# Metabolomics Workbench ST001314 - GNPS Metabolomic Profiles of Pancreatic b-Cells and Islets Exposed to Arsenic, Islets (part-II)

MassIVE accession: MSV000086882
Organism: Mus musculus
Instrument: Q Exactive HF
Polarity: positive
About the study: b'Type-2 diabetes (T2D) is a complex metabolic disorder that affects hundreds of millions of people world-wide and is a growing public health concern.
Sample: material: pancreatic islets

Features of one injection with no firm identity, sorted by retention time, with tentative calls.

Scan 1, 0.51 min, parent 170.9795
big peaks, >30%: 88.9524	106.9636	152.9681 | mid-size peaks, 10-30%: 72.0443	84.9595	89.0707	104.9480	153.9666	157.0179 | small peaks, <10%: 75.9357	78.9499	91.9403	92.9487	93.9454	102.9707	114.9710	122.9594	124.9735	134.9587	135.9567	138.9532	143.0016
Likely inorganic or metal-containing ion.

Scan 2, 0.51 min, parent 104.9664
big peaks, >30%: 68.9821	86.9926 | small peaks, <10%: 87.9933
Likely inorganic or metal-containing ion. A better scan would help confirm this.

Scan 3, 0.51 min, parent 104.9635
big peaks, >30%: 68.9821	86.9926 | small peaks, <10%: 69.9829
Likely inorganic or metal-containing ion. A better scan would help confirm this.

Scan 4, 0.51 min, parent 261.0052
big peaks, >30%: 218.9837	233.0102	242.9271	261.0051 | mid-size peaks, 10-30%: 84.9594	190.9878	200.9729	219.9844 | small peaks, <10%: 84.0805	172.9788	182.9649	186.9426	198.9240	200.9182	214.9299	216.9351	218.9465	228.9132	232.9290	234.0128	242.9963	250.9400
Likely inorganic or metal-containing ion.

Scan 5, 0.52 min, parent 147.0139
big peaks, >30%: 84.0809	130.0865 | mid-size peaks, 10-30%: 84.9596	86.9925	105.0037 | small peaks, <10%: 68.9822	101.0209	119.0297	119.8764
Losses from the precursor: C2H2O to 105.0037, C2H4O2 to 86.9925.

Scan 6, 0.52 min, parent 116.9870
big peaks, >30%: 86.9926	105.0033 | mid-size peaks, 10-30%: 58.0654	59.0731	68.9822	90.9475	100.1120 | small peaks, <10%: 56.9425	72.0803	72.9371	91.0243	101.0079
Not annotated.

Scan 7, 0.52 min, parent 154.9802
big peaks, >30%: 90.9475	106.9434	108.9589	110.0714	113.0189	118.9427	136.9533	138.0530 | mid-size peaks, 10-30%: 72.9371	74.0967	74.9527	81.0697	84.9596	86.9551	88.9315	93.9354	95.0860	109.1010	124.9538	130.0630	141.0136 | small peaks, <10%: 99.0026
Likely inorganic or metal-containing ion.

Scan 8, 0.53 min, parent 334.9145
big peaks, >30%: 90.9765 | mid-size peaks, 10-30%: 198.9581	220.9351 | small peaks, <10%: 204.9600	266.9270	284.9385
Likely inorganic or metal-containing ion.

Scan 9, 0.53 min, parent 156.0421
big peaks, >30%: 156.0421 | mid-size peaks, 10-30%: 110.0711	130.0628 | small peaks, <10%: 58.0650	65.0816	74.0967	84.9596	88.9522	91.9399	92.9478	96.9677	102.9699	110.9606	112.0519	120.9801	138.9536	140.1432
Best ion formula, uncertain: C3H11NO4P+. A better scan would help confirm this.

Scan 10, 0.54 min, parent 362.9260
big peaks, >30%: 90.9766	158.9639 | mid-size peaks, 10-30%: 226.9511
Likely inorganic or metal-containing ion.

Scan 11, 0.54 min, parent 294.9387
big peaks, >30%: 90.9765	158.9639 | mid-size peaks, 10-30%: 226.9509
Likely inorganic or metal-containing ion.

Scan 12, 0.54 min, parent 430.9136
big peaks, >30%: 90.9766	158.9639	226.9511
Probably not a sample metabolite as such: salt cluster ion, C6H6O12Na7+.

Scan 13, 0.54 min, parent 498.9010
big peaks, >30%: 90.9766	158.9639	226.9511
Probably not a sample metabolite as such: salt cluster ion, C7H3O10F6Na6+.

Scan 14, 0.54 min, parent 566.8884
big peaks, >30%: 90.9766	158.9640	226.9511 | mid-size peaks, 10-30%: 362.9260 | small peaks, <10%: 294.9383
Likely inorganic or metal-containing ion.

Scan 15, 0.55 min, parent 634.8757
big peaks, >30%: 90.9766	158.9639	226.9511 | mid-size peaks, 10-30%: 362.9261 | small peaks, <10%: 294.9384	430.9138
Likely inorganic or metal-containing ion.
